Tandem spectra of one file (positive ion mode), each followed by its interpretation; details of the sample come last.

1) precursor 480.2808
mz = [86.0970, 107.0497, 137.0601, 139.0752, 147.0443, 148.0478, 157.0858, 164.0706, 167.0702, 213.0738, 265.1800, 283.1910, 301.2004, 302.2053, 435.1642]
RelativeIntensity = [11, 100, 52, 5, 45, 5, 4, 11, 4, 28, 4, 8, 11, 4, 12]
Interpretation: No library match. No confident formula. By mass alone: 107.0497 C7H7O+, 86.0970 C5H12N+. It comes off at 651 s.

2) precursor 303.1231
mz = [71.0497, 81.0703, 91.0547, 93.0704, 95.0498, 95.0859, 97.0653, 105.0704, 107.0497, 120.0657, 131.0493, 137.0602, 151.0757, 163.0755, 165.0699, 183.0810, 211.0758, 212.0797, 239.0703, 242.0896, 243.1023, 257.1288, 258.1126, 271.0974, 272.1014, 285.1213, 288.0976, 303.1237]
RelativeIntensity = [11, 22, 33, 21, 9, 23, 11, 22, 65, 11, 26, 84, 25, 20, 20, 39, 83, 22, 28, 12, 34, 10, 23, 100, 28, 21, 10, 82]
ion = ["C4H7O+", "C6H9+", "C7H7+", "C7H9+", "C6H7O+", "C7H11+", "C6H9O+", "C8H9+ loss of C9H10O5", "C7H7O+ loss of C10H12O4", "", "C9H7O+ loss of C8H12O4", "C8H9O2+ loss of C9H10O3", "C9H11O2+ loss of C8H8O3", "C10H11O2+ loss of C7H8O3", "C13H9+ loss of C4H10O5", "C13H11O+ loss of C4H8O4", "C14H11O2+ loss of C3H8O3", "", "", "", "C15H15O3+ loss of C2H4O2", "", "", "C16H15O4+ loss of CH4O", "", "", "", "C17H19O5+ precursor"]
Interpretation: Ion C17H19O5+, likely [M+H]+ of C17H18O5; structure open. It comes off at 642 s.

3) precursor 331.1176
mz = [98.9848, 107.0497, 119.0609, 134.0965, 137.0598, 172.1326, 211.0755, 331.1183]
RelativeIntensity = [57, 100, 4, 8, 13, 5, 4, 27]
ion = ["", "C7H7O+", "", "", "C8H9O2+ loss of C10H10O4", "", "C14H11O2+ loss of C4H8O4", "C18H19O6+ precursor"]
Interpretation: Tentative composition C18H19O6+. It comes off at 642 s.

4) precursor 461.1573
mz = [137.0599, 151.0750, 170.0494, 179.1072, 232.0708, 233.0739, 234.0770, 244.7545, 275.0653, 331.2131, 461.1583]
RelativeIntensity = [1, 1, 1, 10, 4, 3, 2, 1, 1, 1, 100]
ion = ["C8H9O2+", "C9H11O2+", "", "C11H15O2+", "", "C15H14K+", "", "", "", "", "C22H30KO8+ precursor"]
Interpretation: Ion C22H30KO8+, likely [M+K]+ of C22H30O8; structure open. This ion alone may not settle the call. It comes off at 644 s.

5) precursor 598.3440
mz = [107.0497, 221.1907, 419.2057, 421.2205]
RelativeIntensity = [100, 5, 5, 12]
ion = ["C7H7O+", "C15H25O+", "", ""]
Interpretation: Ion C27H52NO13+, likely [M+NH4]+ of C27H48O13; structure open. This scan alone may not settle the call. It comes off at 638 s.

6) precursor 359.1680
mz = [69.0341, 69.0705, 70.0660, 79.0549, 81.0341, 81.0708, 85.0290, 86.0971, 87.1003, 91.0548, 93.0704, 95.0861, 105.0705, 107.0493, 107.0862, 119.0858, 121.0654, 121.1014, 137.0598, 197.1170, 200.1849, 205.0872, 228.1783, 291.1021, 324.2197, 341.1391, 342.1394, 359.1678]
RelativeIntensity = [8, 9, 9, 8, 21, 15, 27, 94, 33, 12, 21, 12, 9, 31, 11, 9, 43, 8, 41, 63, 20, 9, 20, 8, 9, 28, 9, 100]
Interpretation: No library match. No confident formula. By mass alone: 121.1014 C9H13+, 121.0654 C8H9O+, 119.0858 C9H11+, 107.0862 C8H11+, 107.0493 C7H7O+, 105.0705 C8H9+, 95.0861 C7H11+, 93.0704 C7H9+, 91.0548 C7H7+, 86.0971 C5H12N+, 85.0290 C4H5O2+, 81.0341 C5H5O+, 79.0549 C6H7+, 69.0705 C5H9+, 69.0341 C4H5O+. Often a marker: 86.0971 (leucine or isoleucine immonium); isomers are possible. It comes off at 640 s.

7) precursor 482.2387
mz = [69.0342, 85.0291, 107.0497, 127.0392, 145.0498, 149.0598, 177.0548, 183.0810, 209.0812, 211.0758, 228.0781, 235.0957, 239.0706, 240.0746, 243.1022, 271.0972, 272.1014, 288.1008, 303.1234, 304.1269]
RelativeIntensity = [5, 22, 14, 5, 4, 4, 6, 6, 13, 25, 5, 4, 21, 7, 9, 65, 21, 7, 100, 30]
ion = ["C4H5O+", "C4H5O2+", "C7H7O+", "C6H7O3+", "C6H9O4+", "C9H9O2+", "C10H9O3+", "C13H11O+", "C11H13O4+", "C14H11O2+", "", "", "C15H11O3+", "", "C15H15O3+", "", "", "", "C17H19O5+ loss of C7H17NO4", ""]
Interpretation: Ion C24H36NO9+, likely [M+NH4]+ of C24H32O9; structure open. This scan alone may not settle the call. It comes off at 648 s.

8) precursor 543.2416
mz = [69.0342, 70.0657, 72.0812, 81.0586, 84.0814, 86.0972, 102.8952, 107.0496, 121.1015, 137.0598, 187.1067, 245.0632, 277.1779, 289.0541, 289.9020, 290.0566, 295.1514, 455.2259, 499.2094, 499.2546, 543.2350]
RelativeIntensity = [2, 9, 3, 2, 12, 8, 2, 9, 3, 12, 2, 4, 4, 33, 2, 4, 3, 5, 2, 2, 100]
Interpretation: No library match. No confident formula. By mass alone: 121.1015 C9H13+, 107.0496 C7H7O+, 86.0972 C5H12N+, 84.0814 C5H10N+, 72.0812 C4H10N+, 70.0657 C4H8N+, 69.0342 C4H5O+. Often a marker: 86.0972 (leucine or isoleucine immonium), 84.0814 (lysine or pipecolate immonium), 70.0657 (proline immonium); isomers are possible. It comes off at 639 s.

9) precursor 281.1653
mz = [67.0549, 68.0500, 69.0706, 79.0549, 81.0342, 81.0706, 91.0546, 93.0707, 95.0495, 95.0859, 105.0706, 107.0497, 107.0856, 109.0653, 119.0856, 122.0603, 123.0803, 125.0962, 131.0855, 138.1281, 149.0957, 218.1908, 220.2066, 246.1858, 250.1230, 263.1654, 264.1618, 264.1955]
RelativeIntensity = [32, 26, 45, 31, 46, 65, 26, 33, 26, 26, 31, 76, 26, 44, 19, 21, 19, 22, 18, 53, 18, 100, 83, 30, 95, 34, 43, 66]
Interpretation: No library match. No confident formula. Precursor loses CH5N to 250.1230. By mass alone: 125.0962 C8H13O+, 122.0603 C7H8NO+, 119.0856 C9H11+, 109.0653 C7H9O+, 107.0856 C8H11+, 107.0497 C7H7O+, 105.0706 C8H9+, 95.0859 C7H11+, 95.0495 C6H7O+, 93.0707 C7H9+, 91.0546 C7H7+, 81.0706 C6H9+, 81.0342 C5H5O+, 79.0549 C6H7+, 69.0706 C5H9+, 68.0500 C4H6N+, 67.0549 C5H7+. Often a marker: 91.0546 (benzyl or tropylium); isomers are possible. It comes off at 642 s.

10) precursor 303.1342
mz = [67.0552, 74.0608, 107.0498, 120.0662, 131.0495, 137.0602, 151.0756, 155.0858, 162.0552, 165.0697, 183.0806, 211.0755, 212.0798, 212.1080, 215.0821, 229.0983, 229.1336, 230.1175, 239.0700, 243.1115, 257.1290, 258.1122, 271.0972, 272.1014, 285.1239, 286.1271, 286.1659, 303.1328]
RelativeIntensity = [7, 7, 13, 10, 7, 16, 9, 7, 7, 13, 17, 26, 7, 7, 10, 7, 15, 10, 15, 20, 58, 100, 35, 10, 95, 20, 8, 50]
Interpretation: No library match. No confident formula. Precursor loses H2O to 285.1239, CH2O2 to 257.1290, C2H2O3 to 229.1336. By mass alone: 155.0858 C12H11+, 137.0602 C8H9O2+, 120.0662 C4H10NO3+, 107.0498 C7H7O+, 74.0608 C3H8NO+. It comes off at 639 s.

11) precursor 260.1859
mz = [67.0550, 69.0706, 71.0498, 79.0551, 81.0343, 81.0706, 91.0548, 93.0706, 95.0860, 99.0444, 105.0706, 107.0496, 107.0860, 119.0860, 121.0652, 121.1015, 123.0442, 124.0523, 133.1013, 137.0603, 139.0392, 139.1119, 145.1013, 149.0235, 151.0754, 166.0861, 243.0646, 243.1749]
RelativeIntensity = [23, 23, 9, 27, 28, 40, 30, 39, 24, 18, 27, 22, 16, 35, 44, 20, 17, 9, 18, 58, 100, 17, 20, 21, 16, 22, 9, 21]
ion = ["C5H7+ loss of C8H19NO4", "C5H9+ loss of C8H17NO4", "C4H7O+ loss of C9H19NO3", "C6H7+ loss of C7H19NO4", "C5H5O+ loss of C8H21NO3", "C6H9+ loss of C7H17NO4", "C7H7+ loss of C6H19NO4", "C7H9+ loss of C6H17NO4", "C7H11+ loss of C6H15NO4", "C5H7O2+ loss of C8H19NO2", "C8H9+ loss of C5H17NO4", "C7H7O+ loss of C6H19NO3", "C8H11+ loss of C5H15NO4", "C9H11+ loss of C4H15NO4", "C8H9O+ loss of C5H17NO3", "C9H13+ loss of C4H13NO4", "C7H7O2+ loss of C6H19NO2", "", "C10H13+ loss of C3H13NO4", "C8H9O2+ loss of C5H17NO2", "C7H7O3+ loss of C6H19NO", "C9H15O+ loss of C4H11NO3", "C11H13+ loss of C2H13NO4", "", "", "", "", ""]
Interpretation: Tentative composition C13H26NO4+. It comes off at 637 s.

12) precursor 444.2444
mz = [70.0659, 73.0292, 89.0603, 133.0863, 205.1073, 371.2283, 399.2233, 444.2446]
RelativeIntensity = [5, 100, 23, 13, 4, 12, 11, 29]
ion = ["", "C3H5O2+", "C4H9O2+", "C6H13O3+", "C9H17O5+", "C16H35O9+ loss of C2H3NO2", "C17H35O10+ loss of CH3NO", "C18H38NO11+ precursor"]
Interpretation: Ion C18H38NO11+, likely [M+NH4]+ of C18H34O11; structure open. It comes off at 641 s.
Chance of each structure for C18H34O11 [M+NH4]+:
- O=C(O)CCOCCOCCOCCOCCOCCOCCOCCC(=O)O (15%)
- O=COCCOCCOCCOCCOCCOCCOCCOCCOC=O (in silico) (14%)
- other (71%)

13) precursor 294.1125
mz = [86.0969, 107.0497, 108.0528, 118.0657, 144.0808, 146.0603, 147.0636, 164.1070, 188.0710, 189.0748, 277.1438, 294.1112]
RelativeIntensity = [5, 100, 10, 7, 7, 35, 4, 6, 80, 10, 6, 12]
ion = ["", "C7H7O+ loss of C11H9NO2", "", "C8H8N+ loss of C10H8O3", "C10H10N+ loss of C8H6O3", "C9H8NO+ loss of C9H8O2", "", "", "C11H10NO2+ loss of C7H6O", "", "", "C18H16NO3+ precursor"]
Interpretation: Tentative composition C18H16NO3+. It comes off at 641 s.

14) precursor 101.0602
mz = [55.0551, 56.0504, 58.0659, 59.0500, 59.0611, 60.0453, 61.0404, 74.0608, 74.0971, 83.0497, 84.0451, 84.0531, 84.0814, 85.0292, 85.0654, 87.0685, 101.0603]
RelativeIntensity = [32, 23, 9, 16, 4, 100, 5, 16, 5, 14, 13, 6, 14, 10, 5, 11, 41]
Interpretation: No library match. No confident formula. Precursor loses H2O to 83.0497, C2H2O to 59.0500, CH2O2 to 55.0551. By mass alone: 85.0292 C4H5O2+, 83.0497 C5H7O+. It comes off at 636 s.

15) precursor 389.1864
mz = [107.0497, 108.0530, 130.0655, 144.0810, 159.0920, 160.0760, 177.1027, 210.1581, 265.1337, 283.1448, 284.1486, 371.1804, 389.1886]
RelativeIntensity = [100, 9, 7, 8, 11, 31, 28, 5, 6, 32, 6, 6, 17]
ion = ["C7H7O+", "", "C9H8N+", "C10H10N+", "C10H11N2+", "C10H10NO+", "C10H13N2O+", "", "C17H17N2O+ loss of C7H8O2", "C17H19N2O2+ loss of C7H6O", "", "", "C24H25N2O3+ precursor"]
Interpretation: Tentative composition C24H25N2O3+. It comes off at 638 s.

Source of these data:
Organism or sample type: Cyrtopodium glutiniferum
MS platform: Q Exactive Plus
Study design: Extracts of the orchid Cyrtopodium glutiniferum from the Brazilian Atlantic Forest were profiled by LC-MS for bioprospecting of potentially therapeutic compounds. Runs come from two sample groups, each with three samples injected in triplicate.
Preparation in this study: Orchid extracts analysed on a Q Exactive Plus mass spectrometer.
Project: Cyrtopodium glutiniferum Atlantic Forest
